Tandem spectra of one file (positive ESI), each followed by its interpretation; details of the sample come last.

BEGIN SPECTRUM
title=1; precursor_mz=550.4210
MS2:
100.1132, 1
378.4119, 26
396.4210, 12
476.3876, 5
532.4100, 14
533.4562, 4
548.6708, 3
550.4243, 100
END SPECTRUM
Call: Tentative formulas, best first: C31H56N3O5+ (71% of fragment height). Top candidate: [M+H]+ of C31H55N3O5. Assuming C31H56N3O5+: assigned ions: 532.4100 C31H54N3O4+, 476.3876 C28H50N3O3+, 378.4119 C26H52N+, 100.1132 C6H14N+. Losses from the precursor: H2O to 532.4100. Elutes at 5.6 min.

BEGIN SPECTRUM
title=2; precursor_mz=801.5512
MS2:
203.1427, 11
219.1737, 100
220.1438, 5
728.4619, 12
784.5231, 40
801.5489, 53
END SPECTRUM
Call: Tentatively Irganox 3114, CC(C)(C)c1cc(Cn2c(=O)n(Cc3cc(C(C)(C)C)c(O)c(C(C)(C)C)c3)c(=O)n(Cc3cc(C(C)(C)C)c(O)c(C(C)(C)C)c3)c2=O)cc(C(C)(C)C)c1O (C48H69N3O6, [M+NH4]+). Estimated probability 0.66. Elutes at 5.6 min.
Fragment ions: 203.1427: C14H19O+ | 220.1438: C12H18N3O+ | 728.4619: C44H62N3O6+ | 784.5231: C48H70N3O6+ | 801.5489: C48H73N4O6+ (precursor)
Structure candidates for C48H69N3O6 [M+NH4]+, most likely first: Irganox 3114, CC(C)(C)c1cc(Cn2c(=O)n(Cc3cc(C(C)(C)C)c(O)c(C(C)(C)C)c3)c(=O)n(Cc3cc(C(C)(C)C)c(O)c(C(C)(C)C)c3)c2=O)cc(C(C)(C)C)c1O: 0.66 | none of these: 0.34

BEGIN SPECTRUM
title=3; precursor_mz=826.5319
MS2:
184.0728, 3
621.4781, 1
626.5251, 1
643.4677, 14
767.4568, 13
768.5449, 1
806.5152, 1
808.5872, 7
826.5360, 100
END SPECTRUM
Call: Ion C46H78NNaO8P+, likely [M+Na]+ of C46H78NO8P; structure open. Elutes at 5.6 min.

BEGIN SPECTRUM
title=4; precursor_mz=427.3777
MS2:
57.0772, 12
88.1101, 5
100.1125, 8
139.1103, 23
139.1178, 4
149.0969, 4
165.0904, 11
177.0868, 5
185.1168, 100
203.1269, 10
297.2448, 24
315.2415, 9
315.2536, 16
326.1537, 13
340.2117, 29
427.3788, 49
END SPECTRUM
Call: Ion C26H51O4+, likely [M+H]+ of C26H50O4; structure open. Estimated probability 0.89. Elutes at 5.6 min.
Fragment ions: 149.0969: C10H13O+ | 165.0904: C10H13O2+ | 185.1168: C10H17O3+ | 315.2536: C18H35O4+ | 427.3788: C26H51O4+ (precursor)
Structure candidates for C26H50O4 [M+H]+, most likely first: Dioctyl sebacate, CCCCCCCCOC(=O)CCCCCCCCC(=O)OCCCCCCCC: 0.14 | bis (2ethylhexyl) sebacate, CCCCC(CC)COC(=O)CCCCCCCCC(=O)OCC(CC)CCCC: 0.06 | bis(2-ethylhexyl) 2-methylnonanedioate, CCCCC(CC)COC(=O)CCCCCCC(C)C(=O)OCC(CC)CCCC: 0.03 | none of these: 0.77

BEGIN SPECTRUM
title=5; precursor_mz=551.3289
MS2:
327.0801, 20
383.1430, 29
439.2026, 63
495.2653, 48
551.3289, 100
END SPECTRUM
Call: Tentatively bis(2,4-ditert-butylphenyl) phenyl phosphate, CC(C)(C)c1ccc(OP(=O)(Oc2ccccc2)Oc2ccc(C(C)(C)C)cc2C(C)(C)C)c(C(C)(C)C)c1 (C34H47O4P, [M+H]+). Estimated probability 0.55. Elutes at 5.6 min.
Fragment ions: 327.0801: C18H16O4P+ | 383.1430: C22H24O4P+ | 439.2026: C26H32O4P+ | 495.2653: C30H40O4P+ | 551.3289: C34H48O4P+ (precursor)
Structure candidates for C34H47O4P [M+H]+, most likely first: bis(2,4-ditert-butylphenyl) phenyl phosphate, CC(C)(C)c1ccc(OP(=O)(Oc2ccccc2)Oc2ccc(C(C)(C)C)cc2C(C)(C)C)c(C(C)(C)C)c1: 0.55 | none of these: 0.45

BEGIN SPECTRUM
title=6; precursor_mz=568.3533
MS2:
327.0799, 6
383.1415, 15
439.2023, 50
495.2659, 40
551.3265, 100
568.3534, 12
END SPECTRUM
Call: Ion C34H51NO4P+, likely [M+NH4]+ of C34H47O4P; structure open. Estimated probability 0.90. Elutes at 5.6 min.
Fragment ions: 327.0799: C18H16O4P+ | 383.1415: C22H24O4P+ | 439.2023: C26H32O4P+ | 495.2659: C30H40O4P+ | 551.3265: C34H48O4P+ | 568.3534: C34H51NO4P+ (precursor)
Structure candidates for C34H47O4P [M+NH4]+, most likely first: bis(2,4-ditert-butylphenyl) phenyl phosphate, CC(C)(C)c1ccc(OP(=O)(Oc2ccccc2)Oc2ccc(C(C)(C)C)cc2C(C)(C)C)c(C(C)(C)C)c1: 0.22 | CC(C)(C)c1ccc(OP(=O)(Oc2ccc(C(C)(C)C)cc2)Oc2ccc(C(C)(C)C)cc2C(C)(C)C)cc1 (in silico): 0.12 | none of these: 0.66

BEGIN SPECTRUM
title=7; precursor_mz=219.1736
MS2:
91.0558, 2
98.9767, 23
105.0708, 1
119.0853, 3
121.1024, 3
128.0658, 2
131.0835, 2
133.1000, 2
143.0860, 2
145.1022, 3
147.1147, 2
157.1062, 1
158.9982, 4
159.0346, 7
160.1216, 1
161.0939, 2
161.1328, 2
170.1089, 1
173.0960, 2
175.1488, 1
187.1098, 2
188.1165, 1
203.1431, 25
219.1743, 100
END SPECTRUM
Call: Fragments with one fitting formula: 161.1328 C12H17+, 145.1022 C11H13+, 119.0853 C9H11+, 105.0708 C8H9+. Elutes at 5.6 min.

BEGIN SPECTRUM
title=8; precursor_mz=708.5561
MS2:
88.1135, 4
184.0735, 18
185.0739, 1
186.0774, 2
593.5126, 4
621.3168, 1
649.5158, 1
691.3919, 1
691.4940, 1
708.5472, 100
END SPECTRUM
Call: Tentative formulas, best first: C38H79NO8P+ (63% of fragment height). Elutes at 5.7 min.

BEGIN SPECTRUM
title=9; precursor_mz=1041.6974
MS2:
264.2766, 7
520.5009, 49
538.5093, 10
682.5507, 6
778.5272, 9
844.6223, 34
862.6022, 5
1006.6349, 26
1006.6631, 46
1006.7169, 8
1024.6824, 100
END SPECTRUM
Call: Tentative composition C52H101N2O18+. This ion alone may not settle the call. Estimated probability 0.83. Elutes at 5.7 min.
Fragment ions: 1024.6824: C52H98NO18+

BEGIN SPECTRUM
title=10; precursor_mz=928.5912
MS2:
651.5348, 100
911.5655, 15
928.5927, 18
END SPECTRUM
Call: Tentatively the lipid PI 40:6 (C49H83O13P, [M+NH4]+). Estimated probability 0.58. Elutes at 5.8 min.
Fragment ions: 911.5655: C49H84O13P+ | 928.5927: C49H87NO13P+ (precursor)

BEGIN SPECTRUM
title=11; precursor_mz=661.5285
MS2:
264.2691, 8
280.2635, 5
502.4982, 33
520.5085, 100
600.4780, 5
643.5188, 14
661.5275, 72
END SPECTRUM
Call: Likely the lipid PE-Cer 34:1;O2 (C36H73N2O6P, [M+H]+). Estimated probability 0.73. Elutes at 5.9 min.
Fragment ions: 264.2691: C18H34N+ | 280.2635: C18H34NO+ | 502.4982: C34H64NO+ | 520.5085: C34H66NO2+ | 600.4780: C34H67NO5P+ | 643.5188: C36H72N2O5P+ | 661.5275: C36H74N2O6P+ (precursor)

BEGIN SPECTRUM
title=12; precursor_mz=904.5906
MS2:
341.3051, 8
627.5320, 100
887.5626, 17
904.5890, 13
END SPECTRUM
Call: Tentative composition C47H87NO13P+. This ion alone may not settle the call. Elutes at 5.9 min.

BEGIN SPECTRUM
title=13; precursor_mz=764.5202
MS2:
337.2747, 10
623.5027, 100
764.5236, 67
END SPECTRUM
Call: Ion formula C43H75NO8P+; adduct and structure open. Elutes at 6.0 min.

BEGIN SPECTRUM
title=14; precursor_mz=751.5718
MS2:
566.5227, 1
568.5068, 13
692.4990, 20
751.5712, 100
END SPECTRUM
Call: Likely the lipid SM 36:2;O2 (C41H81N2O6P, [M+Na]+). Estimated probability 0.82. Elutes at 6.0 min.
Fragment ions: 692.4990: C38H72NNaO6P+ | 751.5712: C41H81N2NaO6P+ (precursor)

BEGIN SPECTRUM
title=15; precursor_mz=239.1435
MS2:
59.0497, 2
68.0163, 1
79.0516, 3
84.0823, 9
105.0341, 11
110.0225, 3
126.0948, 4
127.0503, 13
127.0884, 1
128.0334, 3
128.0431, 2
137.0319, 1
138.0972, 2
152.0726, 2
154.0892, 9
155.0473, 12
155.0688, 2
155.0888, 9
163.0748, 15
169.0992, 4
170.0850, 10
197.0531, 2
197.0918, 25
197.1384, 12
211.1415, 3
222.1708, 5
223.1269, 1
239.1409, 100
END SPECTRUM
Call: Fragments with one fitting formula: 59.0497 C3H7O+. Elutes at 6.1 min.

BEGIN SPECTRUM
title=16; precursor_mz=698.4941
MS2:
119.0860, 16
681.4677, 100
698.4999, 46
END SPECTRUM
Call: Tentative composition C42H68NO7+. Elutes at 6.1 min.

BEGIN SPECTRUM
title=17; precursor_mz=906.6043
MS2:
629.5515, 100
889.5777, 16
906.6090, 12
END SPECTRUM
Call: Tentatively the lipid PI 38:3 (C47H85O13P, [M+NH4]+). Estimated probability 0.50. Elutes at 6.1 min.
Fragment ions: 629.5515: C41H73O4+ | 889.5777: C47H86O13P+ | 906.6090: C47H89NO13P+ (precursor)

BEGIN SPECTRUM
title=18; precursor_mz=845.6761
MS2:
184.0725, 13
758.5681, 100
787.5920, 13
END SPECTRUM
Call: Tentative composition C47H94N2O8P+. Elutes at 6.3 min.
Fragment ions: 184.0725: C9H12O4+• | 758.5681: C42H81NO8P+

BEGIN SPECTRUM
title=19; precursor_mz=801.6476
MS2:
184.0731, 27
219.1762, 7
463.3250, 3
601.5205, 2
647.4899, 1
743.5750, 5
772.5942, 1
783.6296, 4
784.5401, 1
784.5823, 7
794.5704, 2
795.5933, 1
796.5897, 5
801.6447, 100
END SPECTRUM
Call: Tentatively the lipid SM 40:2;O3 (C45H89N2O7P, [M+H]+). Estimated probability 0.52. Elutes at 6.4 min.
Fragment ions: 184.0731: C5H15NO4P+ | 743.5750: C41H80N2O7P+ | 801.6447: C45H90N2O7P+ (precursor)

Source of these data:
Organism: Homo sapiens
Method: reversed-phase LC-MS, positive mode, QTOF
Treatment: peak exercise
Material: plasma
Clinical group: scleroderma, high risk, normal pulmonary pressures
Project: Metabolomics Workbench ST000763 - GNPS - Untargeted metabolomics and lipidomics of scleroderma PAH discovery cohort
